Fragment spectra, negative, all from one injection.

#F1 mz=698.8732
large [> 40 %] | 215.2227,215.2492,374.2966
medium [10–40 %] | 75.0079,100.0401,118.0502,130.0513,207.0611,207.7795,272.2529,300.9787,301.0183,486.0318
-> Unassigned. The spectrum may be mixed. Observed at 652 s. Collision energy 40.

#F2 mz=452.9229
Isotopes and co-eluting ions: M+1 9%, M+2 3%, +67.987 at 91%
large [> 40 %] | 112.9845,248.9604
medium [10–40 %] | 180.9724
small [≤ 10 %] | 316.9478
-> Likely inorganic or metal-containing ion. Observed at 652 s. Collision energy 40.

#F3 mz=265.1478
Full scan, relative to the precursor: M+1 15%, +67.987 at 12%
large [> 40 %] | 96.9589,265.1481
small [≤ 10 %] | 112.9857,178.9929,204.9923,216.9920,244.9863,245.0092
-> Ranked ion formulas (unconfirmed): C12H25O4S- 0.29. Observed at 652 s. Collision energy 40.

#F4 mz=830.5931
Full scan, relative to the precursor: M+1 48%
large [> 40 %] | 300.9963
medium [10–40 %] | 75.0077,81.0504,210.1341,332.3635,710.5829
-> Tentative composition C45H85NO10P-. Observed at 651 s. Collision energy 40.

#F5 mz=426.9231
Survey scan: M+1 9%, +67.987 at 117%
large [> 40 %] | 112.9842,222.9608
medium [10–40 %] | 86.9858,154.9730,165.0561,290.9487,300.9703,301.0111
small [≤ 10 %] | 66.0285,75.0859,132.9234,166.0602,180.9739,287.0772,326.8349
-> Likely inorganic or metal-containing ion. Observed at 652 s. Collision energy 40.

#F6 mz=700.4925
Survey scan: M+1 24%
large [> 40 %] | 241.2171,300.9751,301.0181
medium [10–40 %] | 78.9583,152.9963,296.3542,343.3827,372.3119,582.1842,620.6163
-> The ion is C38H71NO8P-. Some main peaks are unassigned, so the spectrum may be mixed. Observed at 652 s. Collision energy 40.

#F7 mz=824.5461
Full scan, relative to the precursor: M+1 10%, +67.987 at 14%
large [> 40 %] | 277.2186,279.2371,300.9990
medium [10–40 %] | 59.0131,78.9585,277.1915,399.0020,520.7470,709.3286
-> The ion is C45H79NO10P-. A better scan would help confirm this. Observed at 651 s. Collision energy 40.

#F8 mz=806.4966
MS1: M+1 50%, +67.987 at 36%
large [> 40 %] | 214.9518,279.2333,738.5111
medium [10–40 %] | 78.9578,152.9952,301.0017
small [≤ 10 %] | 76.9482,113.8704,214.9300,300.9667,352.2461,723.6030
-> The ion is C42H74NNaO10P-. Another ion of the same compound would help confirm this. Observed at 650 s. Collision energy 40.

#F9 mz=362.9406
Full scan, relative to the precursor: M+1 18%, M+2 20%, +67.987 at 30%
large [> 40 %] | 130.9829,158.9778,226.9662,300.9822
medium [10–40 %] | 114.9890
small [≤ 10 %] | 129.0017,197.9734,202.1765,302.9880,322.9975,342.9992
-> Likely inorganic or metal-containing ion. Observed at 650 s. Collision energy 40.

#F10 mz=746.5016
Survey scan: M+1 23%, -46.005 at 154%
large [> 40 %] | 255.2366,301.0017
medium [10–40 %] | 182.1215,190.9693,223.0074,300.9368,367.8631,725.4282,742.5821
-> Tentative composition C39H73NO10P-. Another ion of the same compound would help confirm this. Observed at 650 s. Collision energy 40.

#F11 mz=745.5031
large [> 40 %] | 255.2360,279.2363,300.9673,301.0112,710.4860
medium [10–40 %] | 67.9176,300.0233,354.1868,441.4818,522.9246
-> Tentative composition C40H74O10P-. Some main peaks are unassigned, so the spectrum may be mixed. The spectrum may be mixed. Observed at 651 s. Collision energy 40.

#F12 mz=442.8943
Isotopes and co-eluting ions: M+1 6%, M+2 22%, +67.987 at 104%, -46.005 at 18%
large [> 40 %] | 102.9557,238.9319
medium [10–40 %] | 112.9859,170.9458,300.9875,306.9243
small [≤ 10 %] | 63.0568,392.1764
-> Likely inorganic or metal-containing ion. Observed at 650 s. Collision energy 40.

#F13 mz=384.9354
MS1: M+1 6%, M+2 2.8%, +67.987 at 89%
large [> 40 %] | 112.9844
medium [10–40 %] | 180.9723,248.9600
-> Reads as salt cluster ion (C6O6F9Na2-). Observed at 650 s. Collision energy 40.

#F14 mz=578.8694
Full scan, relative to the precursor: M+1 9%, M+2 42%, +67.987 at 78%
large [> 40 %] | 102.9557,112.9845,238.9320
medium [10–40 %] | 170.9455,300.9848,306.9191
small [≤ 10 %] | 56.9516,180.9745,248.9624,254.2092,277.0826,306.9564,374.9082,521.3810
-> Likely inorganic or metal-containing ion. Observed at 651 s. Collision energy 40.

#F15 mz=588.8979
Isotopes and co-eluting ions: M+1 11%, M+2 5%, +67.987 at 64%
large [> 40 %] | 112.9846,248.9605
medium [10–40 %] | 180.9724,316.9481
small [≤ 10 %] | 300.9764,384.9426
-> Likely inorganic or metal-containing ion. Observed at 653 s. Collision energy 40.

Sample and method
Source: Triticum aestivum
Instrument: Thermo Q Exactive HF-X Orbitrap
Strain: Zhengmai 7698
Method: negative polarity, C18
Material: grain
Extract: 80% methanol
Run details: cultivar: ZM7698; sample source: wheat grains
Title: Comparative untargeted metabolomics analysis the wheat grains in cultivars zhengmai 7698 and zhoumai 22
